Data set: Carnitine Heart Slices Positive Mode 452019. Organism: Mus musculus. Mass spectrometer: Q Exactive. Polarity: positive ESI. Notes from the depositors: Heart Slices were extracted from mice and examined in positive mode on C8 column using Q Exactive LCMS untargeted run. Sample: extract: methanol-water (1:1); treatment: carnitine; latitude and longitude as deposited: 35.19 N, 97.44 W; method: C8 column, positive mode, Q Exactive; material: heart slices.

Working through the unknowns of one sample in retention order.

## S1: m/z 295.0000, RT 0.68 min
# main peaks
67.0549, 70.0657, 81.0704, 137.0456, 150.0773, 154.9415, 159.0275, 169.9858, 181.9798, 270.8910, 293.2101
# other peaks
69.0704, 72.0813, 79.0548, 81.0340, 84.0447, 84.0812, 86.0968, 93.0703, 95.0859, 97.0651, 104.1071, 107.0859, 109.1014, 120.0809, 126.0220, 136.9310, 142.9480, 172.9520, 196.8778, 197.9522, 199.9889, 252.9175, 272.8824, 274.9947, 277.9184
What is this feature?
Mass differences fit HF to 274.9947. Small ions: 93.0703 C7H9+, 86.0968 C5H12N+, 84.0812 C5H10N+, 84.0447 C4H6NO+, 81.0704 C6H9+, 81.0340 C5H5O+, 79.0548 C6H7+, 72.0813 C4H10N+, 70.0657 C4H8N+, 69.0704 C5H9+, 67.0549 C5H7+. Often a marker: 84.0812 (lysine or pipecolate immonium), 70.0657 (proline immonium); isomers are possible. No formula scored well. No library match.

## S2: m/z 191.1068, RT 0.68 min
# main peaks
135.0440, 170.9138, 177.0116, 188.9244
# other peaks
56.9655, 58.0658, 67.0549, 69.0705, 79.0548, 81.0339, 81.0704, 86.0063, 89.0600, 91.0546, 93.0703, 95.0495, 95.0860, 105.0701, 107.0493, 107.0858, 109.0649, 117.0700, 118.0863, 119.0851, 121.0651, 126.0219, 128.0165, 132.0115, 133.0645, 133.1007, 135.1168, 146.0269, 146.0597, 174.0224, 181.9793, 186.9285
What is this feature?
Ion formula probably C12H15O2+. This ion alone may not settle the call. Some main peaks are unassigned, so the spectrum may be mixed.

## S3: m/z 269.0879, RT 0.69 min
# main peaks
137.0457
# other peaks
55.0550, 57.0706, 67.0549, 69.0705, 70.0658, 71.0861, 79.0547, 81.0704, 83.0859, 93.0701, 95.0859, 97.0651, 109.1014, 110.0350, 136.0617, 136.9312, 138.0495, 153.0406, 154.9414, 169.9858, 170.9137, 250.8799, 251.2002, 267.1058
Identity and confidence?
[M+H]+ of C10H12N4O5, probably Inosine, O=c1nc[nH]c2c1ncn2C1OC(CO)C(O)C1O. Estimated probability 0.72.
Candidates for C10H12N4O5 [M+H]+, with the chance of each: Inosine, O=c1nc[nH]c2c1ncn2C1OC(CO)C(O)C1O: 72%; Allopurinol riboside, OCC1OC(n2ncc3c(O)ncnc32)C(O)C1O: 6%; other: 22%
Peaks: 153.0406: C5H5N4O2+ (loss of C5H8O3); 137.0457: C5H5N4O+ from *n1cnc2c(=O)nc[nH]c21; 136.0617: C4H10NO4+ (loss of C6H3N3O); 95.0859: C7H11+ (loss of C3H2N4O5); 81.0704: C6H9+ (loss of C4H4N4O5); 69.0705: C5H9+

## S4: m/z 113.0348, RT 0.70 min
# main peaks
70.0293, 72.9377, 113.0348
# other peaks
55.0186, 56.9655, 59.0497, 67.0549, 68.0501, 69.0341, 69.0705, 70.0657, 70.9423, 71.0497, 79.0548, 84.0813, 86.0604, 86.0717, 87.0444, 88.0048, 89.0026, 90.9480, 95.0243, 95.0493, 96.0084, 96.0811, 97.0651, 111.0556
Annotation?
Composition C4H5N2O2+; not identified further.

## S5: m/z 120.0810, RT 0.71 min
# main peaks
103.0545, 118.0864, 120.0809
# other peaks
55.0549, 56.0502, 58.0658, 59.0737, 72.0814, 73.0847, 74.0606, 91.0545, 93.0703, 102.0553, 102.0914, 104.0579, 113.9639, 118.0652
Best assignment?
Composition C8H10N+; not identified further. May be an in-source fragment.

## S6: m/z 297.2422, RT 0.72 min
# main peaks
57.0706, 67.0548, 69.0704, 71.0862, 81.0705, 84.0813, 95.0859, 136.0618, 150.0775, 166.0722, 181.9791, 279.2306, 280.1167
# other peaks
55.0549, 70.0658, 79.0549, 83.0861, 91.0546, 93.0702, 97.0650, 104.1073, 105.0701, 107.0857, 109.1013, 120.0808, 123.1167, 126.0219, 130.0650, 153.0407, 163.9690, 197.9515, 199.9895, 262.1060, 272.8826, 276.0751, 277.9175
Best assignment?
Small ions: 123.1167 C9H15+, 109.1013 C8H13+, 107.0857 C8H11+, 104.1073 C5H14NO+, 97.0650 C6H9O+, 95.0859 C7H11+, 93.0702 C7H9+, 91.0546 C7H7+, 84.0813 C5H10N+, 83.0861 C6H11+, 81.0705 C6H9+, 79.0549 C6H7+, 71.0862 C5H11+, 70.0658 C4H8N+, 69.0704 C5H9+, 67.0548 C5H7+, 57.0706 C4H9+, 55.0549 C4H7+. Often a marker: 91.0546 (benzyl or tropylium), 84.0813 (lysine or pipecolate immonium), 70.0658 (proline immonium); isomers are possible. No formula scored well. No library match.

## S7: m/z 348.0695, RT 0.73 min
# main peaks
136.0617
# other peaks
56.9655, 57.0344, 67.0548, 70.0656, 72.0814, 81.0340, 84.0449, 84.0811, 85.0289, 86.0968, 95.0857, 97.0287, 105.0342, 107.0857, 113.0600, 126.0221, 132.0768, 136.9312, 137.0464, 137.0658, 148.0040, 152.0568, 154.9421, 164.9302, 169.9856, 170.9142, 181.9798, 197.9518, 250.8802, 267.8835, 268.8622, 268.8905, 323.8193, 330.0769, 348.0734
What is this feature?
[M+H]+ of C10H14N5O7P; probably adenosine 5'-monophosphate, Nc1ncnc2c1ncn2C1OC(COP(=O)(O)O)C(O)C1O or a near isomer. Estimated probability 0.83.
Candidates for C10H14N5O7P [M+H]+, with the chance of each: adenosine 5'-monophosphate, Nc1ncnc2c1ncn2C1OC(COP(=O)(O)O)C(O)C1O: 48%; 3'-AMP, Nc1ncnc2c1ncn2C1OC(CO)C(OP(=O)(O)O)C1O: 13%; 2'-Adenylic acid, Nc1ncnc2c1ncn2C1OC(CO)C(O)C1OP(=O)(O)O: 9%; Nc1ncnc2c1ncn2C(=O)C(O)C(CO)OCP(=O)(O)O: 7%; Nc1ncnc2c1ncn2C1(OCP(=O)(O)O)OCC(O)C1O: 5%; other: 18%
Peaks: 348.0734: precursor; 152.0568: C5H6N5O+ (loss of C5H9O6P); 113.0600: C6H9O2+; 86.0968: C5H12N+; 85.0289: C4H5O2+; 84.0811: C5H10N+; 84.0449: C4H6NO+; 81.0340: C5H5O+; 70.0656: C4H8N+

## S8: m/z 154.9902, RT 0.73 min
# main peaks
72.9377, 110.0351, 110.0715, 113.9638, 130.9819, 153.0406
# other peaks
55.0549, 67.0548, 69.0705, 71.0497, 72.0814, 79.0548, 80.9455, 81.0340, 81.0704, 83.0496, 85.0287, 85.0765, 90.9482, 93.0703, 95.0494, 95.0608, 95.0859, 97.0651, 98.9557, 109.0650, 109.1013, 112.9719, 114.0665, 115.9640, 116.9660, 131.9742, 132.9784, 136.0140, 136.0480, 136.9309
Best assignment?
Reads as iron adduct ion (FeC4H7N2O+). Estimated probability 0.94.

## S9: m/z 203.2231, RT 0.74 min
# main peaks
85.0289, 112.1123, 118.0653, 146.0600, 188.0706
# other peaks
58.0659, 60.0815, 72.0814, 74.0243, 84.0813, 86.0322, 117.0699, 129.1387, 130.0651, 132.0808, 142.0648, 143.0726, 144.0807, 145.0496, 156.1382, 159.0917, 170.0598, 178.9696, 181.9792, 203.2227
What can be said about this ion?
Composition C10H27N4+; not identified further. Some main peaks are unassigned, so the spectrum may be mixed.

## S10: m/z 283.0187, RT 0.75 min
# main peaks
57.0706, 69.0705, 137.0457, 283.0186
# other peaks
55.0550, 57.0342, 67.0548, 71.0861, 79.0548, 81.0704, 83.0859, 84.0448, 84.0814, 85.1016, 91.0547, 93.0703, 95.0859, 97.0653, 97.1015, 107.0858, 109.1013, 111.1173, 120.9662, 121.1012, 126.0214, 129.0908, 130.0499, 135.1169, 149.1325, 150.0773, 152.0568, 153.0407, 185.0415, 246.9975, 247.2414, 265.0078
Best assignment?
Ion C6H13NaO9P+, likely [M+Na]+ of C6H13O9P; structure open. Estimated probability 0.74.
Peaks: 283.0186: precursor; 265.0078: C6H11NaO8P+ (loss of H2O); 153.0407: C4H9O6+ (loss of C2H4NaO3P); 137.0457: C4H9O5+ (loss of C2H4NaO4P); 97.0653: C6H9O+ (loss of H4NaO8P); 79.0548: C6H7+; 69.0705: C5H9+; 67.0548: C5H7+; 57.0706: C4H9+; 57.0342: C3H5O+; 55.0550: C4H7+

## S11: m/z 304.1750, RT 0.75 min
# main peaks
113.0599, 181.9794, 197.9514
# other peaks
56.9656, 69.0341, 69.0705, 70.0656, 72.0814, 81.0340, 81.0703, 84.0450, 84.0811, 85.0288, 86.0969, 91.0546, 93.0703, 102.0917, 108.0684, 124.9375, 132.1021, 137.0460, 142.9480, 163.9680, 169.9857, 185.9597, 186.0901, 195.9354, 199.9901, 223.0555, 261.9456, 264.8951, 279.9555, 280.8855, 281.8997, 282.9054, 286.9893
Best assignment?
Composition C14H26NO6+; not identified further. Some main peaks are unassigned, so the spectrum may be mixed.

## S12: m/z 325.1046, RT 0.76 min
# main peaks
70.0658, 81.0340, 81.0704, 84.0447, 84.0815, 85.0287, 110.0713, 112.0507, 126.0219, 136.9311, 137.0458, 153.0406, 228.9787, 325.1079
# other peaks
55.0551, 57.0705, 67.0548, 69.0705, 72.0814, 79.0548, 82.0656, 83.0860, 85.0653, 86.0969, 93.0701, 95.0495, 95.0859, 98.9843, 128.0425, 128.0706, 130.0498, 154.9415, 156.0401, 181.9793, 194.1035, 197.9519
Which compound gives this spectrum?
Small ions: 130.0498 C5H8NO3+, 112.0507 C4H6N3O+, 110.0713 C5H8N3+, 95.0859 C7H11+, 95.0495 C6H7O+, 93.0701 C7H9+, 86.0969 C5H12N+, 85.0653 C5H9O+, 85.0287 C4H5O2+, 84.0815 C5H10N+, 84.0447 C4H6NO+, 83.0860 C6H11+, 82.0656 C5H8N+, 81.0704 C6H9+, 81.0340 C5H5O+, 79.0548 C6H7+, 72.0814 C4H10N+, 70.0658 C4H8N+, 69.0705 C5H9+, 67.0548 C5H7+, 57.0705 C4H9+, 55.0551 C4H7+. Often a marker: 110.0713 (histidine immonium), 86.0969 (leucine or isoleucine immonium), 84.0815 (lysine or pipecolate immonium); isomers are possible. No formula scored well. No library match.

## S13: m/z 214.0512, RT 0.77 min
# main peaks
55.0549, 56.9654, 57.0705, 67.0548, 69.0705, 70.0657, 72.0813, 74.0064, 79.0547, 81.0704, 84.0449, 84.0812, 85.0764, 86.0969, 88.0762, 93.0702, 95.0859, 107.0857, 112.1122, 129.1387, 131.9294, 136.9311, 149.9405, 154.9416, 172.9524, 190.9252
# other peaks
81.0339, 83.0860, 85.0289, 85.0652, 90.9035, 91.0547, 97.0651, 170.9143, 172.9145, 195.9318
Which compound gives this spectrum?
Small ions: 85.0764 C4H9N2+, 81.0339 C5H5O+. No formula scored well. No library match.

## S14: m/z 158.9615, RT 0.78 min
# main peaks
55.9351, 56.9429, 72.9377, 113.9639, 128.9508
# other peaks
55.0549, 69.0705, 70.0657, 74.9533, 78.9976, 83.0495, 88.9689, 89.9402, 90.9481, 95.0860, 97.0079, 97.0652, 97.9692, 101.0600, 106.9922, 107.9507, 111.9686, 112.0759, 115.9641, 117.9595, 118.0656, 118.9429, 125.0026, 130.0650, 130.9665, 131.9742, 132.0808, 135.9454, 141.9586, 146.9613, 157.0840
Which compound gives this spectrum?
Likely inorganic or metal-containing ion. Estimated probability 0.80.

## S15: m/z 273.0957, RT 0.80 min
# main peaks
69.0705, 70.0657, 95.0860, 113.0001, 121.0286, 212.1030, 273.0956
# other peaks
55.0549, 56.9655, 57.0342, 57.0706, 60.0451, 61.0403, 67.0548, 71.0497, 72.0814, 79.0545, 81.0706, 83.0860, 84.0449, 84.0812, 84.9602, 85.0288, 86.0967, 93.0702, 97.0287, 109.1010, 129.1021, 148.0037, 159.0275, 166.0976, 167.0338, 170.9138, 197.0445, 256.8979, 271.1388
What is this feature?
Small ions: 166.0976 C8H12N3O+, 109.1010 C8H13+, 97.0287 C5H5O2+, 95.0860 C7H11+, 93.0702 C7H9+, 86.0967 C5H12N+, 85.0288 C4H5O2+, 84.0812 C5H10N+, 84.0449 C4H6NO+, 83.0860 C6H11+, 81.0706 C6H9+, 79.0545 C6H7+, 72.0814 C4H10N+, 71.0497 C4H7O+, 70.0657 C4H8N+, 69.0705 C5H9+, 67.0548 C5H7+, 60.0451 C2H6NO+, 57.0706 C4H9+, 57.0342 C3H5O+, 55.0549 C4H7+. Often a marker: 86.0967 (leucine or isoleucine immonium), 84.0812 (lysine or pipecolate immonium), 84.0449 (glutamate or glutamine fragment); isomers are possible. No formula scored well. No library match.

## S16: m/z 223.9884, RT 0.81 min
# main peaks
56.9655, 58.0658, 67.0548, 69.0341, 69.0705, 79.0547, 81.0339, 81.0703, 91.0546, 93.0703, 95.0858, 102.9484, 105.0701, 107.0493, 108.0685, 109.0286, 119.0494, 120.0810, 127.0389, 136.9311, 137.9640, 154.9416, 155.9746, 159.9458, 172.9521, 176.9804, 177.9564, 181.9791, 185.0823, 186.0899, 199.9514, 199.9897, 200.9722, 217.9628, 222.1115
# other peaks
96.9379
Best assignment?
Likely inorganic or metal-containing ion. This scan alone may not settle the call. Estimated probability 0.78.
